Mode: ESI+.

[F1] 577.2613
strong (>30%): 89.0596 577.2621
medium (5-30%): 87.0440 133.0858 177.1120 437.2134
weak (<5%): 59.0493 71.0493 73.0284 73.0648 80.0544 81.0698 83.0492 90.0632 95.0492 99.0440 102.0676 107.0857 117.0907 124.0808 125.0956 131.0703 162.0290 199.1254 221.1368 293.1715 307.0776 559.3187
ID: Best ion formula, uncertain: C26H37N6O9+. The call may need more than this one scan. It comes off at 4.3 min.
Peak assignments: 577.2621 precursor; 437.2134 C19H29N6O6+; 177.1120 C8H17O4+; 133.0858 C6H13O3+; 131.0703 C6H11O3+; 125.0956 C8H13O+; 117.0907 C6H13O2+; 99.0440 C5H7O2+; 95.0492 C6H7O+; 89.0596 C4H9O2+; 87.0440 C4H7O2+; 73.0648 C4H9O+; 73.0284 C3H5O2+; 59.0493 C3H7O+

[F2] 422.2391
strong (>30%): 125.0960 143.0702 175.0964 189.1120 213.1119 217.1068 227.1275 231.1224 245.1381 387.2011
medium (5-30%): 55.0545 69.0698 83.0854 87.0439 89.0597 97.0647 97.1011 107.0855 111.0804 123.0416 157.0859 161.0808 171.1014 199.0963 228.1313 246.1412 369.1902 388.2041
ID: Best ion formula, uncertain: C19H36NO9+. It comes off at 4.3 min.
Peak assignments: 387.2011 C19H31O8+; 369.1902 C19H29O7+; 245.1381 C12H21O5+; 231.1224 C11H19O5+; 227.1275 C12H19O4+; 217.1068 C10H17O5+; 213.1119 C11H17O4+; 199.0963 C10H15O4+; 189.1120 C9H17O4+; 175.0964 C8H15O4+; 171.1014 C9H15O3+; 161.0808 C7H13O4+; 157.0859 C8H13O3+; 143.0702 C7H11O3+; 125.0960 C8H13O+; 111.0804 C7H11O+; 107.0855 C8H11+; 97.1011 C7H13+; 97.0647 C6H9O+; 89.0597 C4H9O2+; 87.0439 C4H7O2+; 83.0854 C6H11+; 69.0698 C5H9+; 55.0545 C4H7+

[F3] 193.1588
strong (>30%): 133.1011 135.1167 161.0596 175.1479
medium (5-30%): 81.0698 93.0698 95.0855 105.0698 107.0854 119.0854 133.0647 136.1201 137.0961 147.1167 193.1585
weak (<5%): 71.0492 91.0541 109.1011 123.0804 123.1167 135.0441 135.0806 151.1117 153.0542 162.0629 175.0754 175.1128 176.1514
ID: C13H21O+; most likely C13H20O as [M+H]+. No structure assigned. It comes off at 4.3 min.
Peak assignments: 193.1585 precursor; 175.1479 C13H19+; 147.1167 C11H15+; 137.0961 C9H13O+; 135.1167 C10H15+; 135.0806 C9H11O+; 133.1011 C10H13+; 123.1167 C9H15+; 123.0804 C8H11O+; 119.0854 C9H11+; 107.0854 C8H11+; 105.0698 C8H9+; 95.0855 C7H11+; 93.0698 C7H9+; 81.0698 C6H9+

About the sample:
Source given for the study: built environment
Mass spectrometer: Q Exactive
Study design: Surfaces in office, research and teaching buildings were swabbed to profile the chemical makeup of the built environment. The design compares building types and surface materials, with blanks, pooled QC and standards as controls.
Method: C18 positive ESI Q Exactive Plus
Material: linoleum surface swab
Extract: 50% ethanol
Setting: research building
Surface location: floor_by_exit
Title: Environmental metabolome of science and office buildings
